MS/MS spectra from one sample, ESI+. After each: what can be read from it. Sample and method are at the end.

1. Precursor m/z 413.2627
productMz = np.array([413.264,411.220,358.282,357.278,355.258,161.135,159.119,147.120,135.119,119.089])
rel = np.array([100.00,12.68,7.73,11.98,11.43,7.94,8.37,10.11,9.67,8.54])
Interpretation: Ion formula C24H38NaO4+; adduct and structure open. Eluted at 375 s.

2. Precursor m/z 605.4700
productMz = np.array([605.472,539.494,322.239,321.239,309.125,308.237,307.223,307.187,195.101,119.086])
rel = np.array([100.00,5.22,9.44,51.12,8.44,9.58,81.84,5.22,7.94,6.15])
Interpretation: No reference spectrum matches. Ranked ion formulas (unconfirmed): C32H65N2O8+ (63% of fragment height). Small ions: 119.086 C9H11+. Eluted at 568 s.

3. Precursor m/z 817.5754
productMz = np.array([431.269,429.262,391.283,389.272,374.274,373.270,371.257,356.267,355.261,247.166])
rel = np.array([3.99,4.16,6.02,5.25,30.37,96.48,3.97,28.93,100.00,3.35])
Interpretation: Best ion formula, uncertain: C48H81O10+. Eluted at 324 s.

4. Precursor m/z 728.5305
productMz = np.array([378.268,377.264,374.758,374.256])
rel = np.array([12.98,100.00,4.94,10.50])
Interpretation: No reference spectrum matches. Ranked ion formulas (unconfirmed): C37H80NO8P2+ (90% of fragment height). Eluted at 472 s.

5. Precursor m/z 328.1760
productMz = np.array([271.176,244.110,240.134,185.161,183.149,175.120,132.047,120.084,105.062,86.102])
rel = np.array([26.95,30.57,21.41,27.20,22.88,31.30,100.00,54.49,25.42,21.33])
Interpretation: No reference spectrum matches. No formula scored well. Eluted at 182 s.

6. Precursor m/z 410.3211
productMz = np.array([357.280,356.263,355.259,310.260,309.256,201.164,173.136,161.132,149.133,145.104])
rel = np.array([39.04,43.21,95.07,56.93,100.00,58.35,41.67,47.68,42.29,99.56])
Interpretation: Best ion formula, uncertain: C24H44NO4+. Much of the strong signal is not assigned to this ion. Eluted at 351 s.

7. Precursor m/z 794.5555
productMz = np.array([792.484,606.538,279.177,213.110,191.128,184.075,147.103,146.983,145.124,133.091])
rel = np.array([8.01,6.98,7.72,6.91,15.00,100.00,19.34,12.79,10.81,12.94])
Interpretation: Best ion formula, uncertain: C45H79NO8P+. Eluted at 518 s.

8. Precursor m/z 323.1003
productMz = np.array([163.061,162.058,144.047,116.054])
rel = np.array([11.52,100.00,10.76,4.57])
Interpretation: Best ion formula, uncertain: C18H15N2O4+. This ion alone may not settle the call. Much of the strong signal is not assigned to this ion. Eluted at 190 s.

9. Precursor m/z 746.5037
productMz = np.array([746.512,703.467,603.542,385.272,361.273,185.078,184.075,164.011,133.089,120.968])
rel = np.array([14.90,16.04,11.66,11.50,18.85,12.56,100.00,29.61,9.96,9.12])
ann = ["C43H73NO7P+ precursor","C41H68O7P+ loss of C2H5N","C42H69NO+•","","C23H37O3+","","","C4H7NO4P+","","C2H2O4P+"]
Interpretation: Best ion formula, uncertain: C43H73NO7P+. This scan alone may not settle the call. Eluted at 567 s.

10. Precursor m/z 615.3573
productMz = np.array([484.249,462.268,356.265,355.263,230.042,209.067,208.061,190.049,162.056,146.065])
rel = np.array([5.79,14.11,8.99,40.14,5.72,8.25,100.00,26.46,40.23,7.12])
ann = ["C31H34NO4+","","","","","","C10H10NO4+","C10H8NO3+","C9H8NO2+",""]
Interpretation: Best ion formula, uncertain: C34H51N2O8+. Class: Steroids and steroid derivatives. Eluted at 362 s.

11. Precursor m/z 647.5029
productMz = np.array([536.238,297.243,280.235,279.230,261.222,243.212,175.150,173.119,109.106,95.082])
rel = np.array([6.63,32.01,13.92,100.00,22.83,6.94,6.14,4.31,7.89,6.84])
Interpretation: Best ion formula, uncertain: C36H71O9+. This scan alone may not settle the call. Eluted at 368 s.

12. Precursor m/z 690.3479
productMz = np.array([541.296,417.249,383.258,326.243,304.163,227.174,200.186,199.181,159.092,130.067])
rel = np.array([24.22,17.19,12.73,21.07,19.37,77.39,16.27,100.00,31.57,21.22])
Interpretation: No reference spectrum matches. No formula scored well. Eluted at 255 s.

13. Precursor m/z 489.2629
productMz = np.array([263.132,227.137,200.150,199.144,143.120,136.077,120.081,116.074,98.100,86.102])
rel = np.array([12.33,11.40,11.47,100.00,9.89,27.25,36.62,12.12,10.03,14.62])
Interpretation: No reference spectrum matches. No formula scored well. Small ions: 136.077 C8H10NO+, 120.081 C8H10N+. Eluted at 214 s.

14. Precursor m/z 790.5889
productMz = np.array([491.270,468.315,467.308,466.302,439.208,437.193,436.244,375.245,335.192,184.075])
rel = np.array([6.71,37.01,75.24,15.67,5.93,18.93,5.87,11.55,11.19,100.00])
ann = ["","","","","C19H36O9P+","C19H34O9P+","C20H39NO7P+","","",""]
Interpretation: A weak lead: PS O-37:1, C43H84NO9P, [M+H]+. Eluted at 445 s.

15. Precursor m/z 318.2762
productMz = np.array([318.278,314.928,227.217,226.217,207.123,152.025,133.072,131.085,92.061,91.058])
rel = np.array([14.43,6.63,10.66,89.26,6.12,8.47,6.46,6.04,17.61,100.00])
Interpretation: Ion formula C21H36NO+; adduct and structure open. This scan alone may not settle the call. Eluted at 311 s.

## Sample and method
Organism or sample type: Mus musculus
MS platform: maXis 4G
Material: feces
Extract: methanol-water (7:3)
Treatment: PLT bile acid gavage
Data set: Bile acids gavage experiment
MassIVE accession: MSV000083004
